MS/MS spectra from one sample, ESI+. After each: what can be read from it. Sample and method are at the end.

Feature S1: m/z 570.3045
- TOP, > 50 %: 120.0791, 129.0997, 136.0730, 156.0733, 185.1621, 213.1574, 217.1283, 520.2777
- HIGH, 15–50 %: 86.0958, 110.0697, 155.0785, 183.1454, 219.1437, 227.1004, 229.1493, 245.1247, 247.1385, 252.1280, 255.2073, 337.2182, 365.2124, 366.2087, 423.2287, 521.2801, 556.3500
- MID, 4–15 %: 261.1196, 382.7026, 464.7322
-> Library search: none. No confident formula. Small ions: 86.0958 C5H12N+. Commonly read as 86.0958 (leucine or isoleucine immonium), though other structures fit. RT = 4.2 min

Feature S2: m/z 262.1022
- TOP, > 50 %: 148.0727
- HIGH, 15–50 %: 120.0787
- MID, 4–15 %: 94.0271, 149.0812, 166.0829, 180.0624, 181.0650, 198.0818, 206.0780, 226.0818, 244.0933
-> Ion C12H17NNaO4+, likely [M+Na]+ of C12H17NO4; structure open. This ion alone may not settle the call. (p = 0.70). RT = 4.3 min.
Peak assignments: 244.0933: C12H15NNaO3+ loss of H2O | 206.0780: C9H13NNaO3+ loss of C3H4O | 180.0624: C7H11NNaO3+ loss of C5H6O | 166.0829: C7H13NNaO2+ loss of C5H4O2 | 149.0812: C6H13O4+ loss of C6H4NNa | 148.0727: C7H11NNaO+ loss of C5H6O3 | 120.0787: C6H11NNa+ loss of C6H6O4

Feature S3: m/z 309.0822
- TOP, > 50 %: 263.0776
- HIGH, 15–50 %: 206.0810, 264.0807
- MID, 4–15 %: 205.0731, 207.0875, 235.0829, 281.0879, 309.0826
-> The ion is C17H13N2O4+. RT = 4.5 min

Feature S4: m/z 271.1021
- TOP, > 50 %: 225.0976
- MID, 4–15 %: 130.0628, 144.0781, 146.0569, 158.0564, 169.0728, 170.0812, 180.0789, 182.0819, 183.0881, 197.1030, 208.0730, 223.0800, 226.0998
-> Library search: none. Candidate ion formulas, none certain: C10H15N4O5+ (score 0.53, explains 88%). If right, neutral C10H14N4O5, [M+H]+. Assuming C10H15N4O5+: fragments: 225.0976 C9H13N4O3+, 223.0800 C9H11N4O3+, 208.0730 C9H10N3O3+, 197.1030 C8H13N4O2+, 183.0881 C7H11N4O2+, 182.0819 C9H12NO3+, 170.0812 C8H12NO3+, 169.0728 C6H9N4O2+, 158.0564 C5H8N3O3+, 146.0569 C4H8N3O3+. Losses from the precursor: CH2O2 to 225.0976, C2H2O3 to 197.1030. RT = 4.4 min

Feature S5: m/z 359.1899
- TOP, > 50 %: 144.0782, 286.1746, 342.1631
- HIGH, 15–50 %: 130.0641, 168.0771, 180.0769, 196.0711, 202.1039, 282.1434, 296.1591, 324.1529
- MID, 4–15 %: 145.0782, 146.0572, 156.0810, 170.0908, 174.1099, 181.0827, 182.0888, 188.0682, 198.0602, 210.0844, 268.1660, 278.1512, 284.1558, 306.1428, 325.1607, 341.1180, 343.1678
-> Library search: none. Candidate ion formulas, none certain: C15H27N4O6+ (score 0.55, explains 91%). If right, neutral C15H26N4O6, [M+H]+. Assuming C15H27N4O6+: fragment formulas: 342.1631 C15H24N3O6+, 324.1529 C15H22N3O5+, 306.1428 C15H20N3O4+, 296.1591 C14H22N3O4+, 286.1746 C13H24N3O4+, 282.1434 C13H20N3O4+, 278.1512 C14H20N3O3+, 268.1660 C13H22N3O3+, 196.0711 C8H10N3O3+, 180.0769 C8H10N3O2+, 170.0908 C7H12N3O2+, 168.0771 C7H10N3O2+, 156.0810 C11H10N+, 130.0641 C9H8N+. Losses from the precursor: NH3 to 342.1631, H2O + NH3 to 324.1529. RT = 4.3 min

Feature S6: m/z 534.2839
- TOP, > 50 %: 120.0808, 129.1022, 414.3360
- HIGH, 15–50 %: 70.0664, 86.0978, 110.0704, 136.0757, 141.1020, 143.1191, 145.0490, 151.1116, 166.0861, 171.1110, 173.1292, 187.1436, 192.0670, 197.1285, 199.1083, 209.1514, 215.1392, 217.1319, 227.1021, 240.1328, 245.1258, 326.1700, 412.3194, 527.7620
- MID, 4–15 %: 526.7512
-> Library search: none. No confident formula. Small ions: 143.1191 C7H15N2O+, 86.0978 C5H12N+, 70.0664 C4H8N+. Commonly read as 86.0978 (leucine or isoleucine immonium), 70.0664 (proline immonium), though other structures fit. RT = 4.0 min

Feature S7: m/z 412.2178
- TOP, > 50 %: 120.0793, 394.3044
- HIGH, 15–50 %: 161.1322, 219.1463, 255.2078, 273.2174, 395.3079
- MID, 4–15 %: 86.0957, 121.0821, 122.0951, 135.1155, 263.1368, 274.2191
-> Ion C23H30N3O4+, likely [M+H]+ of C23H29N3O4; structure open. A better scan would help confirm this. (p = 0.92). RT = 4.2 min.
Peak assignments: 263.1368: C14H19N2O3+ loss of C9H11NO | 161.1322: C12H17+ | 135.1155: C10H15+ | 122.0951: C8H12N+ | 120.0793: C8H10N+ | 86.0957: C5H12N+
Ranked candidates for C23H29N3O4 [M+H]+: Val-Phe-Phe, CC(C)C(N)C(=O)NC(Cc1ccccc1)C(=O)NC(Cc1ccccc1)C(=O)O: 0.20 | Phe-Val-Phe, CC(C)C(NC(=O)C(N)Cc1ccccc1)C(=O)NC(Cc1ccccc1)C(=O)O: 0.07 | other: 0.73

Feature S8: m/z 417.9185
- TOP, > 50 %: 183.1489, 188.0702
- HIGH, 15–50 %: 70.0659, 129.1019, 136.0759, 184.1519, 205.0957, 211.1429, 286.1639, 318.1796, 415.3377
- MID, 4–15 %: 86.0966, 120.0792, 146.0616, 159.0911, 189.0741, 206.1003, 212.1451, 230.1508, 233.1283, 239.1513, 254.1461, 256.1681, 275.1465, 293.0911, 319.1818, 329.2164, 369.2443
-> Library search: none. No confident formula. Small ions: 86.0966 C5H12N+, 70.0659 C4H8N+. Commonly read as 70.0659 (proline immonium), though other structures fit. RT = 4.0 min

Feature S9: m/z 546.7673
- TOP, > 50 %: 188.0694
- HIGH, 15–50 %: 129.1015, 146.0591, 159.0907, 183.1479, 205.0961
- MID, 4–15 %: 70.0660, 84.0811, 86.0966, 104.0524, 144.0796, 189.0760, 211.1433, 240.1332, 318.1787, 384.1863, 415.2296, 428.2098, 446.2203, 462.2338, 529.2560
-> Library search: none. No confident formula. Small ions: 84.0811 C5H10N+, 70.0660 C4H8N+. RT = 4.1 min

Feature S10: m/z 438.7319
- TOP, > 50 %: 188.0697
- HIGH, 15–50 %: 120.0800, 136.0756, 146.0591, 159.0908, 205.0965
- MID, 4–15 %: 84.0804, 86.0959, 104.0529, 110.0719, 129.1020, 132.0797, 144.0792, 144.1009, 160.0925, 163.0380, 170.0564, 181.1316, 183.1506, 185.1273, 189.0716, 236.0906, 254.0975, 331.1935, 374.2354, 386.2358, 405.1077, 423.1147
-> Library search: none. No confident formula. Small ions: 86.0959 C5H12N+, 84.0804 C5H10N+. RT = 4.1 min

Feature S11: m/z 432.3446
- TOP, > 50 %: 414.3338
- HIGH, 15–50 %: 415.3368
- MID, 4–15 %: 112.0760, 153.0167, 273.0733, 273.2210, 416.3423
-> [M+H]+ of C27H45NO3; a weak lead is CC1CNC2C(C)C3C(CC4C5CCC6CC(O)CCC6(C)C5CCC43C)OC2(O)C1 or something close to it. Class: Steroids and steroid derivatives. (p = 0.51). RT = 4.0 min.
Peak assignments: 414.3338: C27H44NO2+ loss of H2O | 273.2210: C19H29O+ loss of C8H17NO2 | 112.0760: C6H10NO+
Ranked candidates for C27H45NO3 [M+H]+: CC1CNC2C(C)C3C(CC4C5CCC6CC(O)CCC6(C)C5CCC43C)OC2(O)C1: 0.35 | CC1CNC2(CC1O)OC1CC3C4CCC5CC(O)CCC5(C)C4CCC3(C)C1C2C: 0.06 | Peimine, CC1CCC2N(C1)CC1C3CC4C(CC(O)C5CC(O)CCC54C)C3CCC1C2(C)O: 0.03 | other: 0.56

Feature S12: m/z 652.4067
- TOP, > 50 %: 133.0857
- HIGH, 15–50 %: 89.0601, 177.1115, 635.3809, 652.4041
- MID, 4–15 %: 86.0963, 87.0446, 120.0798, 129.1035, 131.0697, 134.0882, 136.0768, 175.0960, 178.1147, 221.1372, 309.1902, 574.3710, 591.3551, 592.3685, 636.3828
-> [M+NH4]+ of C28H58O15, probably HO-PEG14-OH, OCCOCCOCCOCCOCCOCCOCCOCCOCCOCCOCCOCCOCCOCCO. Class: Organooxygen compounds. (p = 0.84). RT = 4.0 min.
Peak assignments: 652.4041: C28H62NO15+ precursor | 635.3809: C28H59O15+ loss of NH3 | 591.3551: C26H55O14+ (*OCCOCCOCCOCCOCCOCCOCCOCCOCCOCCOCCOCCOCCO) | 309.1902: C14H29O7+ (*CCOCCOCCOCCOCCOCCOCCO) | 221.1372: C10H21O5+ (*CCOCCOCCOCCOCCO) | 177.1115: C8H17O4+ (*CCOCCOCCOCCO) | 175.0960: C8H15O4+ | 133.0857: C6H13O3+ (*CCOCCOCCO) | 131.0697: C6H11O3+ | 89.0601: C4H9O2+ (*CCOCCO) | 87.0446: C4H7O2+
Ranked candidates for C28H58O15 [M+NH4]+: HO-PEG14-OH, OCCOCCOCCOCCOCCOCCOCCOCCOCCOCCOCCOCCOCCOCCO: 0.84 | other: 0.16

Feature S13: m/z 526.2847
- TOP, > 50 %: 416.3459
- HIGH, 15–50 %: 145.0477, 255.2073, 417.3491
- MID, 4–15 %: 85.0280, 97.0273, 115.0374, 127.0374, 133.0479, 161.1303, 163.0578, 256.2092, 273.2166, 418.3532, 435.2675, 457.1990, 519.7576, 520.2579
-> Ion formula probably C29H40N3O6+. A better scan would help confirm this. Some main peaks are unassigned, so the spectrum may be mixed. RT = 4.5 min

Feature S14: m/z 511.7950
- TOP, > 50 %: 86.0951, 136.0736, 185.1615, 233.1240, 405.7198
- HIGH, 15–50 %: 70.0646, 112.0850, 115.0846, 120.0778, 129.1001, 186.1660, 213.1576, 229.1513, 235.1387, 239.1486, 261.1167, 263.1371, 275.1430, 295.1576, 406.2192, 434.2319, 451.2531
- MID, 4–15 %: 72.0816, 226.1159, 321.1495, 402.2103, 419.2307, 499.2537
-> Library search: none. No confident formula. Small ions: 86.0951 C5H12N+, 72.0816 C4H10N+, 70.0646 C4H8N+. Commonly read as 70.0646 (proline immonium), though other structures fit. RT = 4.3 min

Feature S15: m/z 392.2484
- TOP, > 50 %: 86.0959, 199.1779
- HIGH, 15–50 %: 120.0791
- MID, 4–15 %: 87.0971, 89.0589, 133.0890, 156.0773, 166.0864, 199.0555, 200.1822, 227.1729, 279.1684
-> [M+H]+ of C21H33N3O4; a weak lead is Leu-Leu-Phe, CC(C)CC(N)C(=O)NC(CC(C)C)C(=O)NC(Cc1ccccc1)C(=O)O or something close to it. Class: Polypeptides. A better scan would help confirm this. (p = 0.51). RT = 4.2 min.
Peak assignments: 279.1684: C15H23N2O3+ loss of C6H11NO | 227.1729: C12H23N2O2+ loss of C9H11NO2 | 199.1779: C11H23N2O+ loss of C10H11NO3 | 166.0864: C9H12NO2+ | 156.0773: C6H10N3O2+ | 120.0791: C8H10N+ | 86.0959: C5H12N+
Ranked candidates for C21H33N3O4 [M+H]+: Leu-Leu-Phe, CC(C)CC(N)C(=O)NC(CC(C)C)C(=O)NC(Cc1ccccc1)C(=O)O: 0.17 | Ile-Leu-Phe, CCC(C)C(N)C(=O)NC(CC(C)C)C(=O)NC(Cc1ccccc1)C(=O)O: 0.04 | Leu-Ile-Phe, CCC(C)C(NC(=O)C(N)CC(C)C)C(=O)NC(Cc1ccccc1)C(=O)O: 0.04 | Ile-Ile-Phe, CCC(C)C(N)C(=O)NC(C(=O)NC(Cc1ccccc1)C(=O)O)C(C)CC: 0.03 | other: 0.72

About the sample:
Source given for the study: food metagenome
Acquired on: maXis
Sample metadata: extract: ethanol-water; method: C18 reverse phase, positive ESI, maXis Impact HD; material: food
Data set: GFOP - Food - Plate1-26;28
Tags: Food, Global FoodOmics, GFOP, Beverage
